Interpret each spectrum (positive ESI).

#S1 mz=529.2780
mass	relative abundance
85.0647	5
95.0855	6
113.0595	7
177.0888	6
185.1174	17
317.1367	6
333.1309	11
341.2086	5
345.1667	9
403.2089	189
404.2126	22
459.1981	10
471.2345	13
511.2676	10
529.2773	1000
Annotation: Ion C28H42NaO8+, likely [M+Na]+ of C28H42O8; structure open. Retention time: 252 s.
Annotated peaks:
  m/z 185.1174 C10H17O3+
  m/z 333.1309 C16H22NaO6+
  m/z 345.1667 C18H26NaO5+
  m/z 403.2089 C21H32NaO6+
  m/z 459.1981 C23H32NaO8+ loss of C5H10
  m/z 471.2345 C25H36NaO7+ loss of C3H6O
  m/z 511.2676 C28H40NaO7+ loss of H2O
  m/z 529.2773 C28H42NaO8+ precursor

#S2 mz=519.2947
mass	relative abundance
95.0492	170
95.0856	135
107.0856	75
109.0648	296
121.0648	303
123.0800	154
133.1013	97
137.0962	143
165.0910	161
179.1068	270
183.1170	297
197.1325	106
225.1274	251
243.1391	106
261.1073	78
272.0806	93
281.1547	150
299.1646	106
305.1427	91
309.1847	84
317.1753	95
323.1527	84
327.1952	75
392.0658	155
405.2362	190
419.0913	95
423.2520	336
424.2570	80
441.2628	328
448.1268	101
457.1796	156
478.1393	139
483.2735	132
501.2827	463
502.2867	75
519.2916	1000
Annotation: Neutral losses: 2 H2O to 483.2735. Small ions: 137.0962 C9H13O+, 133.1013 C10H13+, 123.0800 C8H11O+, 121.0648 C8H9O+, 109.0648 C7H9O+, 107.0856 C8H11+, 95.0856 C7H11+, 95.0492 C6H7O+. Retention time: 258 s.

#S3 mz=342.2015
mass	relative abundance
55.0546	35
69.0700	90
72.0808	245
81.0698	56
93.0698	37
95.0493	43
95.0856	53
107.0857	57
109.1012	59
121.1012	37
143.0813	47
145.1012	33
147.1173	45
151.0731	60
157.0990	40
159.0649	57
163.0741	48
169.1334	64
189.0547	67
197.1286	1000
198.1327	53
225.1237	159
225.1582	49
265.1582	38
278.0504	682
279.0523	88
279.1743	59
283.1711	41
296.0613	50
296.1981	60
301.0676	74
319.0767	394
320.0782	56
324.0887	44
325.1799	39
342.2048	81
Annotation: Ion C16H28N3O5+, likely [M+H]+ of C16H27N3O5; structure open. Retention time: 264 s.
Annotated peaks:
  m/z 69.0700 C5H9+
  m/z 72.0808 C4H10N+
  m/z 81.0698 C6H9+
  m/z 95.0493 C6H7O+
  m/z 95.0856 C7H11+
  m/z 107.0857 C8H11+
  m/z 109.1012 C8H13+
  m/z 143.0813 C6H11N2O2+
  m/z 147.1173 C11H15+
  m/z 159.0649 C7H11O4+
  m/z 169.1334 C9H17N2O+
  m/z 197.1286 C10H17N2O2+
  m/z 225.1237 C11H17N2O3+
  m/z 342.2048 C16H28N3O5+ precursor

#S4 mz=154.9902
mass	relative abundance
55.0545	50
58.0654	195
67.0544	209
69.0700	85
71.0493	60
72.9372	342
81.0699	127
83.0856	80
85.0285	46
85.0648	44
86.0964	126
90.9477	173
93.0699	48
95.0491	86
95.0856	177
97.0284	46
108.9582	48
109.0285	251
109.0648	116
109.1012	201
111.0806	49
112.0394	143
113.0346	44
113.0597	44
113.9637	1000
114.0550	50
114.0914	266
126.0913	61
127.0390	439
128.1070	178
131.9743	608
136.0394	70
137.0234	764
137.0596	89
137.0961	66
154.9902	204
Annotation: Likely iron adduct ion: FeC4H7N2O+. Retention time: 254 s.

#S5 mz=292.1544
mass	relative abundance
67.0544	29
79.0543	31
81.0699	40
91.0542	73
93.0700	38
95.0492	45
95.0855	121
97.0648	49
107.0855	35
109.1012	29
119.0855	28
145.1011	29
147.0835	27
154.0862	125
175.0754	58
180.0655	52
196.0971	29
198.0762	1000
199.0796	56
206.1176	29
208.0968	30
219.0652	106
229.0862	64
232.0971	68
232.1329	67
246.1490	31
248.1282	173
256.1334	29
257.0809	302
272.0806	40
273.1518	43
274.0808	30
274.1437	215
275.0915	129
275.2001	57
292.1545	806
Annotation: Ion C16H22NO4+, likely [M+H]+ of C16H21NO4; structure open. Retention time: 253 s.
Annotated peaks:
  m/z 81.0699 C6H9+
  m/z 91.0542 C7H7+
  m/z 95.0492 C6H7O+
  m/z 95.0855 C7H11+
  m/z 97.0648 C6H9O+
  m/z 154.0862 C8H12NO2+
  m/z 175.0754 C11H11O2+
  m/z 180.0655 C9H10NO3+
  m/z 198.0762 C9H12NO4+ loss of C7H10
  m/z 219.0652 C12H11O4+ loss of C4H11N
  m/z 229.0862 C14H13O3+ loss of C2H9NO
  m/z 232.0971 C13H14NO3+ loss of C3H8O
  m/z 232.1329 C14H18NO2+ loss of C2H4O2
  m/z 248.1282 C14H18NO3+ loss of C2H4O
  m/z 274.1437 C16H20NO3+ loss of H2O
  m/z 292.1545 C16H22NO4+ precursor

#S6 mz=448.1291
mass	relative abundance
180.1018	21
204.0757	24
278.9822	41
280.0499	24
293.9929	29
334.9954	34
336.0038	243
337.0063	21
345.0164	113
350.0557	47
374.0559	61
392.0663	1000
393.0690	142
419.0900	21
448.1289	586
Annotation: Likely metal adduct ion. Retention time: 258 s.

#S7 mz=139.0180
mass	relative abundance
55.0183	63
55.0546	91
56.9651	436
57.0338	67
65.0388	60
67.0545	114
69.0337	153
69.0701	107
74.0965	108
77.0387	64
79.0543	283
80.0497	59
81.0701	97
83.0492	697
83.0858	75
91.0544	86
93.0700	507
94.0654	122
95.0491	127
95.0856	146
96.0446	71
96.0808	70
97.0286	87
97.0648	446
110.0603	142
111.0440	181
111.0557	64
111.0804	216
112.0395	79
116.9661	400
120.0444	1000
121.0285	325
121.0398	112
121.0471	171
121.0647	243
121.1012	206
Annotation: Likely calcium adduct ion: CaC4H7N2O+. A better scan would help confirm this. Retention time: 254 s.

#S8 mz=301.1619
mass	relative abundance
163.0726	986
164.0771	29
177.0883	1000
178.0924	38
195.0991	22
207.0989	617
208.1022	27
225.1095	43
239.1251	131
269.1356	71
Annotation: Ion C11H21N6O4+, likely [M+H]+ of C11H20N6O4; structure open. Retention time: 261 s.
Annotated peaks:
  m/z 163.0726 C6H7N6+
  m/z 207.0989 C8H11N6O+ loss of C3H10O3
  m/z 225.1095 C8H13N6O2+ loss of C3H8O2
  m/z 239.1251 C9H15N6O2+ loss of C2H6O2
  m/z 269.1356 C10H17N6O3+ loss of CH4O
Structure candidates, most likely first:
  COCNc1nc(N(CO)COC)nc(N(CO)COC)n1 as [M+H-H2O]+: 0.18
  COCNc1nc(NC(C)=O)nc(N(COC)COC)n1 as [M+H]+: 0.07
  COCN(CO)c1nc(NCO)nc(N(COC)COC)n1 as [M+H-H2O]+: 0.06
  COCNc1nc(N(C)COC)nc(N(C=O)COC)n1 as [M+H]+: 0.04
  something else: 0.65

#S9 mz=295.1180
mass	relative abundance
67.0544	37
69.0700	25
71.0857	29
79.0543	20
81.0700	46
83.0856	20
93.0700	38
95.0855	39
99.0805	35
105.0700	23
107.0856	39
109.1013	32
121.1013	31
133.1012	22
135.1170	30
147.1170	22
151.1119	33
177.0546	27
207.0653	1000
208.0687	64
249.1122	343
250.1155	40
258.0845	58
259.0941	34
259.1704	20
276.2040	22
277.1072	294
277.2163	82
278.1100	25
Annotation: Tentatively COc1c(C)c2c(c(O)c1CCC(C)C(=O)O)C(=O)OC2 or a related isomer (C15H18O6, [M+H]+). Retention time: 264 s.
Annotated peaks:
  m/z 81.0700 C6H9+
  m/z 207.0653 C11H11O4+ loss of C4H8O2
  m/z 249.1122 C14H17O4+ loss of CH2O2
  m/z 277.1072 C15H17O5+ loss of H2O
Structure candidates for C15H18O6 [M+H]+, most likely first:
  COc1c(C)c2c(c(O)c1CCC(C)C(=O)O)C(=O)OC2: 0.22
  something else: 0.78

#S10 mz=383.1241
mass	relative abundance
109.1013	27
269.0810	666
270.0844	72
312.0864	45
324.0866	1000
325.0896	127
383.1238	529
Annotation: Candidate ion formulas, none certain: C20H19N2O6+ (89% of fragment height). Top candidate: [M+H]+ of C20H18N2O6. If C20H19N2O6+: fragments: 324.0866 C18H14NO5+, 312.0864 C17H14NO5+, 269.0810 C16H13O4+. Retention time: 253 s.

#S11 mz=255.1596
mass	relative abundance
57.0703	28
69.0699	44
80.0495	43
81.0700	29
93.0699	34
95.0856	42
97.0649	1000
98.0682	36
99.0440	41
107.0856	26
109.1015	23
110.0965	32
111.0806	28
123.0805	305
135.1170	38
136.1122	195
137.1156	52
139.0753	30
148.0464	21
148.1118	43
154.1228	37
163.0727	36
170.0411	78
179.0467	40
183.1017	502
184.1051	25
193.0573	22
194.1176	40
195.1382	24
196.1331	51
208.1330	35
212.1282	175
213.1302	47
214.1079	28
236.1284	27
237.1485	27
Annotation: Tentative composition C14H23O4+. A better scan would help confirm this. Retention time: 257 s.
Annotated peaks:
  m/z 69.0699 C5H9+
  m/z 95.0856 C7H11+
  m/z 97.0649 C6H9O+
  m/z 99.0440 C5H7O2+
  m/z 123.0805 C8H11O+
  m/z 183.1017 C10H15O3+ loss of C4H8O

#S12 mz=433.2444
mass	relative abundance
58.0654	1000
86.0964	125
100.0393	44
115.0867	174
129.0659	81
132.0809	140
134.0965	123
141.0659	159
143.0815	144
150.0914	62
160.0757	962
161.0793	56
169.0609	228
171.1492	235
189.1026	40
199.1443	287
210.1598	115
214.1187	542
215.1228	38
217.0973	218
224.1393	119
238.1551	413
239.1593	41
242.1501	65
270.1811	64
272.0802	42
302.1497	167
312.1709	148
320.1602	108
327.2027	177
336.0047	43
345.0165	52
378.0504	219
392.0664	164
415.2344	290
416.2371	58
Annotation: Tentatively CC(C)CC1NC(=O)C(C)N(C)C(=O)CNC(=O)C(C(O)c2ccccc2)N(C)C1=O or a related isomer (C22H32N4O5, [M+H]+). Class: Carboxylic acids and derivatives. Retention time: 249 s.
Annotated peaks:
  m/z 58.0654 C3H8N+
  m/z 86.0964 C5H12N+
  m/z 100.0393 C4H6NO2+
  m/z 115.0867 C5H11N2O+
  m/z 129.0659 C5H9N2O2+
  m/z 132.0809 C9H10N+
  m/z 134.0965 C9H12N+
  m/z 141.0659 C6H9N2O2+
  m/z 143.0815 C6H11N2O2+
  m/z 150.0914 C9H12NO+
  m/z 160.0757 C10H10NO+
  m/z 169.0609 C7H9N2O3+
  m/z 171.1492 C9H19N2O+
  m/z 189.1026 C11H13N2O+
  m/z 199.1443 C10H19N2O2+
  m/z 210.1598 C11H20N3O+
  m/z 214.1187 C9H16N3O3+
  m/z 217.0973 C12H13N2O2+
  m/z 224.1393 C11H18N3O2+
  m/z 238.1551 C12H20N3O2+
  m/z 242.1501 C11H20N3O3+
  m/z 270.1811 C13H24N3O3+
  m/z 302.1497 C16H20N3O3+
  m/z 312.1709 C18H22N3O2+
  m/z 320.1602 C16H22N3O4+
  m/z 327.2027 C15H27N4O4+
  m/z 415.2344 C22H31N4O4+ loss of H2O
Structure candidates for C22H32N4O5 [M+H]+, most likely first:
  CC(C)CC1NC(=O)C(C)N(C)C(=O)CNC(=O)C(C(O)c2ccccc2)N(C)C1=O: 0.66
  something else: 0.34

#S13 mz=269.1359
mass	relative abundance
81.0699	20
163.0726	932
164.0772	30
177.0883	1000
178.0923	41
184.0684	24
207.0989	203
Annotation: Candidate ion formulas, none certain: C12H22NaO5+ (79% of fragment height). Retention time: 261 s.

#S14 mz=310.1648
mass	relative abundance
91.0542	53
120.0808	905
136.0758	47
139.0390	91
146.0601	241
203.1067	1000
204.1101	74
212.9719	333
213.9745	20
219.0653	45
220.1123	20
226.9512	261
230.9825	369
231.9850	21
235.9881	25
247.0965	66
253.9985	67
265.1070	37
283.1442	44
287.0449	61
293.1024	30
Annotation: Tentative composition C16H24NO5+. Retention time: 250 s.
Annotated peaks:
  m/z 91.0542 C7H7+
  m/z 139.0390 C7H7O3+
  m/z 203.1067 C13H15O2+
  m/z 247.0965 C14H15O4+ loss of C2H9NO

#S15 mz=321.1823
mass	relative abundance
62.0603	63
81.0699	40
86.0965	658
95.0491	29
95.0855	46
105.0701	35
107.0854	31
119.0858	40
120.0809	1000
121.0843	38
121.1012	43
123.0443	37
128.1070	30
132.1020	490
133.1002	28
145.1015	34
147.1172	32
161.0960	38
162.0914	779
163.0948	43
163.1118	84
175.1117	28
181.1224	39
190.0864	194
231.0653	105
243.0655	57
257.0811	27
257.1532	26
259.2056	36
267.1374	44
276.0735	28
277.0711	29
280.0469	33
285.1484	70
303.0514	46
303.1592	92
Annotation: Ion C17H25N2O4+, likely [M+H]+ of C17H24N2O4; structure open. Retention time: 257 s.
Annotated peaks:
  m/z 62.0603 C2H8NO+
  m/z 81.0699 C6H9+
  m/z 86.0965 C5H12N+
  m/z 95.0855 C7H11+
  m/z 119.0858 C9H11+
  m/z 120.0809 C8H10N+
  m/z 132.1020 C6H14NO2+
  m/z 162.0914 C10H12NO+
  m/z 163.1118 C11H15O+
  m/z 190.0864 C11H12NO2+

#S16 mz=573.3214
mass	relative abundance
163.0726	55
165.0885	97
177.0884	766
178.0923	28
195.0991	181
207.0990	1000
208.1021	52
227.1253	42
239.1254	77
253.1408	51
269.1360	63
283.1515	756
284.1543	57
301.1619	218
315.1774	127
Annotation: Tentative composition C36H45O6+. This ion alone may not settle the call. Some main peaks are unassigned, so the spectrum may be mixed. Retention time: 252 s.

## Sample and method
Organism or sample type: Alternaria
Mass spectrometer: Q Exactive
Study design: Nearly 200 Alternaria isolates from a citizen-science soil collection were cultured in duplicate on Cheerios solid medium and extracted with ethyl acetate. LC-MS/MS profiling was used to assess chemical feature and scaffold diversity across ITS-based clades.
Time: 3 weeks
Method: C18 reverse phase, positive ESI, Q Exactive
Extract: ethyl acetate
Material: fungal culture extract
Title: Chemical and Genetic Fungal Diversity
Tags: LCMS, ALTERNARIA
MassIVE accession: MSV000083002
